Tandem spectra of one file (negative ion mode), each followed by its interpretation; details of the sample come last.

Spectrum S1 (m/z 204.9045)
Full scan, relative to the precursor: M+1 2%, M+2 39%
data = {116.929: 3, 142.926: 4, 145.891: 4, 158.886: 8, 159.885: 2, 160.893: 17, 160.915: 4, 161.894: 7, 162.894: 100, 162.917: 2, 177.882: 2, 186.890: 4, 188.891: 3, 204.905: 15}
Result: Likely inorganic or metal-containing ion. Estimated probability 0.80. Retention 0.1 min. CE 40.

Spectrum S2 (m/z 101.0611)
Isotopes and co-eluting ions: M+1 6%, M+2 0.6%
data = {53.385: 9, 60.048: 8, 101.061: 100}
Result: Ion formula C5H9O2-; adduct and structure open. This scan alone may not settle the call. Retention 0.3 min. CE 40.

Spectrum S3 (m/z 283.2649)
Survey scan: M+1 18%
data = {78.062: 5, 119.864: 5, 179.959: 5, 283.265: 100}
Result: Ion formula C18H35O2-; adduct and structure open. Retention 0.1 min. CE 40.

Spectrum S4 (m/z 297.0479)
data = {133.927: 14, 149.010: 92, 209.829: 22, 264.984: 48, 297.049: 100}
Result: Likely inorganic or metal-containing ion. Estimated probability 0.65. Retention 0.1 min. CE 40.

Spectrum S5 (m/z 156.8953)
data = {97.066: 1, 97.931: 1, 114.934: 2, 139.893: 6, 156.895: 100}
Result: Likely inorganic or metal-containing ion. Estimated probability 0.65. Retention 0.5 min. CE 40.

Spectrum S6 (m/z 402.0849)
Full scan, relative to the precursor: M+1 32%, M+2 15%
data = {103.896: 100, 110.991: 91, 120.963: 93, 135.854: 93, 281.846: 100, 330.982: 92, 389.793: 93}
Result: Likely inorganic or metal-containing ion. Estimated probability 0.65. Retention 0.2 min. CE 40.

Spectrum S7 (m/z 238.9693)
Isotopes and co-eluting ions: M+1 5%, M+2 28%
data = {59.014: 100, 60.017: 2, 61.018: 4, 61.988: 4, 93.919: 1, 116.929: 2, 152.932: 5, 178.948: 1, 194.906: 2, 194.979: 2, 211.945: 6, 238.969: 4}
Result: Formula candidates: C6H7O6S2- (56% of fragment height). Retention 0.6 min. CE 40.

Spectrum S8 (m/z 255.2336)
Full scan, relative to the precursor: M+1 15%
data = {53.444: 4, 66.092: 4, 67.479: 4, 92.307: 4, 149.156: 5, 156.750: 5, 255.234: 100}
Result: Best ion formula, uncertain: C16H31O2-. This scan alone may not settle the call. Retention 0.0 min. CE 40.

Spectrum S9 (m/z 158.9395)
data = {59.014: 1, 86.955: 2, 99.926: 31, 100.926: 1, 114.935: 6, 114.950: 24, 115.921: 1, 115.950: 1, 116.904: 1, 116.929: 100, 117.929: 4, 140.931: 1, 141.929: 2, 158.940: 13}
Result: Likely inorganic or metal-containing ion. Estimated probability 0.80. Retention 0.6 min. CE 40.

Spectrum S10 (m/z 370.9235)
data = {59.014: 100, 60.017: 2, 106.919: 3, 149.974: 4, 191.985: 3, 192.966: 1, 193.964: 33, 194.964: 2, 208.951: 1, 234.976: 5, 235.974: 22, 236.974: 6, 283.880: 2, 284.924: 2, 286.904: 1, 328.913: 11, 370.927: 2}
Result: Likely inorganic or metal-containing ion. Estimated probability 0.80. Retention 0.6 min. CE 40.

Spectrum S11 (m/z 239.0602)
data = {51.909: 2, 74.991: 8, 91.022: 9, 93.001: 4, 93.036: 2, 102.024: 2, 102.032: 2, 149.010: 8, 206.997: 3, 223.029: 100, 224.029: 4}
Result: Formula candidates: C8H15O6S- (63% of fragment height). Retention 0.0 min. CE 40.

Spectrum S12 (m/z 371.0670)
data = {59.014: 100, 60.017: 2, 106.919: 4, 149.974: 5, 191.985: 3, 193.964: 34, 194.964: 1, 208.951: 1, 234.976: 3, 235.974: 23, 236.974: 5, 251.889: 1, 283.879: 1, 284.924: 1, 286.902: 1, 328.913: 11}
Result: Likely inorganic or metal-containing ion. Estimated probability 0.80. Retention 0.5 min. CE 40.

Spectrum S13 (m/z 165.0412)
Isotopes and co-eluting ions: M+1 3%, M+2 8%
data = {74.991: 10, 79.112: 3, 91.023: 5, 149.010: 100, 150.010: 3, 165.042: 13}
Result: Formula candidates: C6H13OS2- (81% of fragment height). Retention 0.5 min. CE 40.

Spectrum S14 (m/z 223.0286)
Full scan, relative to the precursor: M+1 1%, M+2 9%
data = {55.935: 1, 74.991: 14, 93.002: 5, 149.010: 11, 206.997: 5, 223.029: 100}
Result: Likely inorganic or metal-containing ion. This scan alone may not settle the call. Estimated probability 0.78. Retention 0.4 min. CE 40.

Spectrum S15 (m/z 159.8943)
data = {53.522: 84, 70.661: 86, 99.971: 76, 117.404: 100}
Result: Likely inorganic or metal-containing ion. This scan alone may not settle the call. Estimated probability 0.77. Retention 0.2 min. CE 40.

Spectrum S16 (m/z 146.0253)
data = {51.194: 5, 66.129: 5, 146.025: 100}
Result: Best ion formula, uncertain: C8H4NO2-. This scan alone may not settle the call. Retention 0.5 min. CE 40.

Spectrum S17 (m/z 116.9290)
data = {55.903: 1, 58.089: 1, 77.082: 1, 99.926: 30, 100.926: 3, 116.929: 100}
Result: Likely inorganic or metal-containing ion. Estimated probability 0.65. Retention 0.0 min. CE 40.

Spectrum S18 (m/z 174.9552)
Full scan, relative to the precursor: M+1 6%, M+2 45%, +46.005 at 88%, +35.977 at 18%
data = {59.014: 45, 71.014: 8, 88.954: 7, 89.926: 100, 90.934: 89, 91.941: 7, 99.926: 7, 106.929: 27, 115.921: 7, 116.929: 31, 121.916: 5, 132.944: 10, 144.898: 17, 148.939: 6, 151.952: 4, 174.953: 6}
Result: Likely inorganic or metal-containing ion. Estimated probability 0.80. Retention 0.6 min. CE 40.

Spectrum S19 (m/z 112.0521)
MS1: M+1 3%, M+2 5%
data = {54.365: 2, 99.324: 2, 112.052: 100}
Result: Best ion formula, uncertain: C4H6N3O-. This scan alone may not settle the call. Retention 0.5 min. CE 40.

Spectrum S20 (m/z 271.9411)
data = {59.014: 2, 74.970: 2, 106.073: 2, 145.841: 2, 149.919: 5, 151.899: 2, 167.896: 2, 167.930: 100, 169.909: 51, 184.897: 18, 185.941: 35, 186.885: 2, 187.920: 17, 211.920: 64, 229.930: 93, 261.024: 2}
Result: Likely inorganic or metal-containing ion. Estimated probability 0.80. Retention 0.5 min. CE 40.

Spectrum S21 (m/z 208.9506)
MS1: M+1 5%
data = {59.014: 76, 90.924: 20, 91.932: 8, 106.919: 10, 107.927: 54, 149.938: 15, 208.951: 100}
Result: Likely inorganic or metal-containing ion. Estimated probability 0.80. Retention 0.6 min. CE 40.

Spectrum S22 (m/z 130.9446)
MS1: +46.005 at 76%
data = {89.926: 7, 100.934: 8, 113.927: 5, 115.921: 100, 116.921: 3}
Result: Likely inorganic or metal-containing ion. Estimated probability 0.80. Retention 0.5 min. CE 40.

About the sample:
Sample origin: Mus musculus
Mass spectrometer: Thermo Q Exactive HF hybrid Orbitrap
Genotype: Shank3b knockout
Material: anterior cingulate cortex
Run details: sample source: Anterior Cingulate Cortex; treatment: KO; chromatography: Reversed phase; Thermo Hypersil GOLD aQ (100 x 2.1mm,1.9um)
Study: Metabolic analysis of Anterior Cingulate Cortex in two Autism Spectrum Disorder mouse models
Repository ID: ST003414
